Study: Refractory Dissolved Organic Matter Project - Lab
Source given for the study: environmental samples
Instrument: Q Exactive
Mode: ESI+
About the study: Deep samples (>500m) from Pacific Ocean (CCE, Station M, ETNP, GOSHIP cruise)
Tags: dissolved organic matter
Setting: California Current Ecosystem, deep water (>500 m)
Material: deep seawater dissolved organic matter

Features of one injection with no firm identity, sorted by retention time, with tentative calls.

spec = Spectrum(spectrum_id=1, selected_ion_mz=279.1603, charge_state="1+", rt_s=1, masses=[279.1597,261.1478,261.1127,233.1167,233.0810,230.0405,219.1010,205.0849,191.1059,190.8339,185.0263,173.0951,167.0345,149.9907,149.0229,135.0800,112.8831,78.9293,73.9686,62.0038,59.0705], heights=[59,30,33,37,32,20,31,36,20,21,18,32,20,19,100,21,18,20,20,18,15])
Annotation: Small ions: 135.0800 C9H11O+.

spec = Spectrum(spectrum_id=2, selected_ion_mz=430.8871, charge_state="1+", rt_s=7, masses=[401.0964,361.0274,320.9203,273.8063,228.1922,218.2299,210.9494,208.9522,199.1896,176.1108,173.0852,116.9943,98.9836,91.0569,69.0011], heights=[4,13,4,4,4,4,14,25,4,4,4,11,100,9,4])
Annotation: Likely inorganic or metal-containing ion. Confidence 0.80.

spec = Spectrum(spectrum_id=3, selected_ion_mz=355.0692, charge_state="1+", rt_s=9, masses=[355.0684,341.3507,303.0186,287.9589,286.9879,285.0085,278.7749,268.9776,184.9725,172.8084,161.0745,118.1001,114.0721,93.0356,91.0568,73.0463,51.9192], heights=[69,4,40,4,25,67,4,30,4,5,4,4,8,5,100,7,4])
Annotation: Likely siloxane background ion. This scan alone may not settle the call. Confidence 0.93.

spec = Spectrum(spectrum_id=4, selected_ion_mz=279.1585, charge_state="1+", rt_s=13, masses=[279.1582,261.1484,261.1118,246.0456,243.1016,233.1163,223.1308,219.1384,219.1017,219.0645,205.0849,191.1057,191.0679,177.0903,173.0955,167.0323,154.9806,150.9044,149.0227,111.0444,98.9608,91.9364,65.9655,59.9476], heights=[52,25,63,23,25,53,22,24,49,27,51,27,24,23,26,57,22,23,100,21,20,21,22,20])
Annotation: Precursor loses H2O to 261.1484, C2H6O to 233.1163. Main product ions: 233.1163 C14H17O3+, 205.0849 C12H13O3+, 167.0323 C8H7O4+, 149.0227 C8H5O3+. C16H23O4+; most likely C16H22O4 as [M+H]+. No structure assigned.

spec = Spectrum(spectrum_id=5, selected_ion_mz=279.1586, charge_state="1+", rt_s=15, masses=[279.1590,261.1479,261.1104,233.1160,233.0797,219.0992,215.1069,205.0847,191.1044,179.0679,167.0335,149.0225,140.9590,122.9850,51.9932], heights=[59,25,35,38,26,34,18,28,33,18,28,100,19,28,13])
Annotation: Precursor loses H2O to 261.1479, C2H6O to 233.1160. Composition C16H23O4+; not identified further. This scan alone may not settle the call. Confidence 0.96.

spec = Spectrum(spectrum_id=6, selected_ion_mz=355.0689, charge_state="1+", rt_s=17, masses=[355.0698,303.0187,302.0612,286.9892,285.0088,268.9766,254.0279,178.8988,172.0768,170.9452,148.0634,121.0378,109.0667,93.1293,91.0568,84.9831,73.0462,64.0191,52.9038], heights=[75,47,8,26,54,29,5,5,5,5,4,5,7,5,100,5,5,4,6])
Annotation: Likely siloxane background ion. Confidence 0.95.

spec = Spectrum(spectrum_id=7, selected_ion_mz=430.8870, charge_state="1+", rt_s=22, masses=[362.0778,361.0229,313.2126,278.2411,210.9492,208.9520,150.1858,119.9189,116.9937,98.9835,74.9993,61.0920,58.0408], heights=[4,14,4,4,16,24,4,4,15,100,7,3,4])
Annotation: Likely inorganic or metal-containing ion. Confidence 0.80.

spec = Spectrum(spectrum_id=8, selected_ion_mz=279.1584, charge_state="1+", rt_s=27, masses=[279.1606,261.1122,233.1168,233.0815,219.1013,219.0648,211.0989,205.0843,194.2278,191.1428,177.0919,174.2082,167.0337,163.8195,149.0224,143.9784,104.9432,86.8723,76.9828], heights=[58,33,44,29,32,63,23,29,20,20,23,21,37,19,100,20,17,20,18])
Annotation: Precursor loses C2H6O to 233.1168. Peaks explained: 233.1168 C14H17O3+, 149.0224 C8H5O3+. Best ion formula, uncertain: C16H23O4+.

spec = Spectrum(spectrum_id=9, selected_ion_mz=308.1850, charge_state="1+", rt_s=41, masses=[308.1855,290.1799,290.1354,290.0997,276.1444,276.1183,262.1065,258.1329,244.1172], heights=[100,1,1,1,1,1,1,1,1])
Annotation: Best ion formula, uncertain: C17H26NO4+. This scan alone may not settle the call.

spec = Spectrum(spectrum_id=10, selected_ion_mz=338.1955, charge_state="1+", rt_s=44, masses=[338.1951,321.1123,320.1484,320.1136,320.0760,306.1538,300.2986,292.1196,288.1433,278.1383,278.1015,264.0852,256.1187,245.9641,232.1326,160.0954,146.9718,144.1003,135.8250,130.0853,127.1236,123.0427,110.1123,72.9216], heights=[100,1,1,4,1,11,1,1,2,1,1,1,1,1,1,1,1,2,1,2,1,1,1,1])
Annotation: Best ion formula, uncertain: C18H28NO5+. Another ion of the same compound would help confirm this.

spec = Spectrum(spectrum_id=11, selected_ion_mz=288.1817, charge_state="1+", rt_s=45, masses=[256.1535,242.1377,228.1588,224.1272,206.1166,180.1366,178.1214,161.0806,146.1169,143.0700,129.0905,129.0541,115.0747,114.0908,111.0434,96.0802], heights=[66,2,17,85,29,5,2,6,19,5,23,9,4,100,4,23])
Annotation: Small ions: 146.1169 C7H16NO2+, 129.0905 C7H13O2+, 129.0541 C6H9O3+, 114.0908 C6H12NO+, 96.0802 C6H10N+.

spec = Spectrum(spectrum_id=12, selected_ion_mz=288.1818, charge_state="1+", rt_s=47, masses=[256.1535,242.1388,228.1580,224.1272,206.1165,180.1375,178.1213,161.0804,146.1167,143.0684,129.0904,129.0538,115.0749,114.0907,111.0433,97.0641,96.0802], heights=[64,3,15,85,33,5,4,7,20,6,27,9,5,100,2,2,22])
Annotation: Small ions: 161.0804 C7H13O4+, 129.0904 C7H13O2+, 114.0907 C6H12NO+, 96.0802 C6H10N+.

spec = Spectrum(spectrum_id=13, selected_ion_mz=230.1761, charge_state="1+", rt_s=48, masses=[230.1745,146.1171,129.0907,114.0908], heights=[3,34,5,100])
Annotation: Small ions: 146.1171 C7H16NO2+, 114.0908 C6H12NO+.

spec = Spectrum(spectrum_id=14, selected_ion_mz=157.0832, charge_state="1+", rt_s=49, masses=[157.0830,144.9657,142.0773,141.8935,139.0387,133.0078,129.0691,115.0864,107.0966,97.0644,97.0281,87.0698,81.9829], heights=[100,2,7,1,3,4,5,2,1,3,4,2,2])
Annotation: Small ions: 115.0864 C5H11N2O+, 97.0281 C5H5O2+.

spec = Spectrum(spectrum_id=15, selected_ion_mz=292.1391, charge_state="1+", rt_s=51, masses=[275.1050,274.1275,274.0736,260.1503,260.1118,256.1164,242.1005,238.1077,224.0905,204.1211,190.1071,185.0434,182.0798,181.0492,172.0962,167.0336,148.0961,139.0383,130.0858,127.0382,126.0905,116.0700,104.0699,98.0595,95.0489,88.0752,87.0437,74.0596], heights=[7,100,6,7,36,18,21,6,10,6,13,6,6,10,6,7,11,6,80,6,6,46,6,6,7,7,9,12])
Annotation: Precursor loses H2O to 274.1275, CH4O to 260.1118, 2 H2O to 256.1164, C6H10O5 to 130.0858. Tentative formulas, best first: C12H22NO7+ 0.86. If right, neutral C12H21NO7, [M+H]+. Assuming C12H22NO7+: main product ions: 274.1275 C12H20NO6+, 260.1118 C11H18NO6+, 256.1164 C12H18NO5+, 242.1005 C11H16NO5+, 130.0858 C6H12NO2+, 116.0700 C5H10NO2+.

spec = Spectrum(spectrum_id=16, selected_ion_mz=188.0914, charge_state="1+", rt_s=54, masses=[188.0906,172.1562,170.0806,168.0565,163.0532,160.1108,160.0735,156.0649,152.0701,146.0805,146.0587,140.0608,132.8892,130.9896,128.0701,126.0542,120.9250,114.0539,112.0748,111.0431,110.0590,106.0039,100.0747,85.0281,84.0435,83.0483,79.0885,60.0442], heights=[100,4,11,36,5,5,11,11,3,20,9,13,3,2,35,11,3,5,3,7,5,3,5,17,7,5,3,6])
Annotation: Precursor loses H2O to 170.0806, CH4O to 156.0649, C2H2O to 146.0805, C2H4O2 to 128.0701. Peaks explained: 146.0805 C6H12NO3+, 128.0701 C6H10NO2+, 126.0542 C6H8NO2+, 85.0281 C4H5O2+. Composition C8H14NO4+; not identified further. Confidence 1.00.

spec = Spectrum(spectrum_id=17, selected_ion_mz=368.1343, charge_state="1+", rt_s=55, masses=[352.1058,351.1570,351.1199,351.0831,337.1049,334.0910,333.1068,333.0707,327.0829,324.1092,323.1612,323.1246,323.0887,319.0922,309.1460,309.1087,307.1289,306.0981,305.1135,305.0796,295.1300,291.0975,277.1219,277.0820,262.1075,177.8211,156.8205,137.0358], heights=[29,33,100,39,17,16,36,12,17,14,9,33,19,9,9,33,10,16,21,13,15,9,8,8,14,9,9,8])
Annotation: Likely metal adduct ion. Confidence 0.54.

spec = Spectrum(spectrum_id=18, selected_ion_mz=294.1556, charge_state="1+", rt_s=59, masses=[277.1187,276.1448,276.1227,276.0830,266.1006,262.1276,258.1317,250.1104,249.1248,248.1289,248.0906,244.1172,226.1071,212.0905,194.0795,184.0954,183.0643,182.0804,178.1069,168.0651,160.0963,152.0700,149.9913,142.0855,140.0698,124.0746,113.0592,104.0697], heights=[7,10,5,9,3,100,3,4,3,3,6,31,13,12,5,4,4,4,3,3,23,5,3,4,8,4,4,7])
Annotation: Precursor loses H2O to 276.1448. Small ions: 160.0963 C7H14NO3+, 104.0697 C4H10NO2+.

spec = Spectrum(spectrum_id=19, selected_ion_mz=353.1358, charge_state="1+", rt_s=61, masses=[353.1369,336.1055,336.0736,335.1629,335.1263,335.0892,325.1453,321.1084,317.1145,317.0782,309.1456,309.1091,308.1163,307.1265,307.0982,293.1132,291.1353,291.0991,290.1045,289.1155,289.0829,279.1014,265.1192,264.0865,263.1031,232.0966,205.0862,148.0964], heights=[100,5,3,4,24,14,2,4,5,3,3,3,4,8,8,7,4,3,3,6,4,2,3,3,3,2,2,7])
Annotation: Precursor loses CH4O to 321.1084, 2 H2O to 317.1145, CO2 to 309.1456, C2H4O2 to 293.1132. Small ions: 148.0964 C6H14NO3+.
